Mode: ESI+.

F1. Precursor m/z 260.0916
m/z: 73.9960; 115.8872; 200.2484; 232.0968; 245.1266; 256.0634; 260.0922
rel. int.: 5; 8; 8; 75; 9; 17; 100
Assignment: Best ion formula, uncertain: C14H14NO4+. Estimated probability 0.84. tR 7.2 min.
Peak formulas, by exact mass: 260.0922: C14H14NO4+ (precursor) | 232.0968: C13H14NO3+ (CO lost)

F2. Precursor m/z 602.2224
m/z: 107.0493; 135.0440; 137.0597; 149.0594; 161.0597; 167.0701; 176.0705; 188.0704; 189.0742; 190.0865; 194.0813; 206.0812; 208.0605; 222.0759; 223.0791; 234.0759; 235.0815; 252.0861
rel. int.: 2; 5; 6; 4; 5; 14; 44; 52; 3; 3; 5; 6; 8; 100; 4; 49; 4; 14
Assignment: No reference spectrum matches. Tentative formulas, best first: C30H36NO12+ 0.65. Assuming C30H36NO12+: fragment formulas: 252.0861 C12H14NO5+, 234.0759 C12H12NO4+, 222.0759 C11H12NO4+, 208.0605 C10H10NO4+, 206.0812 C11H12NO3+, 194.0813 C10H12NO3+, 188.0704 C11H10NO2+, 176.0705 C10H10NO2+, 167.0701 C9H11O3+, 161.0597 C10H9O2+, 149.0594 C9H9O2+, 137.0597 C8H9O2+, 135.0440 C8H7O2+. tR 7.2 min.

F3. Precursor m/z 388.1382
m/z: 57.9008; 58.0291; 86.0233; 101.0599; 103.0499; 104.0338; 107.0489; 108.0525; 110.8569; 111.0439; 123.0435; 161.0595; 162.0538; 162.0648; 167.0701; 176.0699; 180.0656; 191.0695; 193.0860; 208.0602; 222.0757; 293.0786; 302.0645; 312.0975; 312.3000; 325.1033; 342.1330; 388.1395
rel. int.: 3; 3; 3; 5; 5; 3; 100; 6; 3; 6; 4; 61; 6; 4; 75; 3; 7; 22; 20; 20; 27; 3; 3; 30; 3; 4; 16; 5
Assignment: C20H22NO7+; most likely C20H21NO7 as [M+H]+. No structure assigned. Estimated probability 0.75. tR 7.2 min.
Peak formulas, by exact mass: 388.1395: C20H22NO7+ (precursor) | 342.1330: C19H20NO5+ (CH2O2 lost) | 312.0975: C18H16O5+• | 222.0757: C11H12NO4+ (C9H10O3 lost) | 208.0602: C10H10NO4+ (C10H12O3 lost) | 193.0860: C11H13O3+ (C9H9NO4 lost) | 191.0695: C11H11O3+ (C9H11NO4 lost) | 180.0656: C9H10NO3+ | 167.0701: C9H11O3+ | 162.0538: C9H8NO2+ | 161.0595: C10H9O2+ | 111.0439: C6H7O2+ | 107.0489: C7H7O+ | 101.0599: C5H9O2+

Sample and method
Listed for the study as a whole: Aspergillaceae sp., Meruliaceae sp.
Instrument: Q Exactive Plus
Sample: material: unwetted wood shavings; extract: 50/50 methanol/water
Data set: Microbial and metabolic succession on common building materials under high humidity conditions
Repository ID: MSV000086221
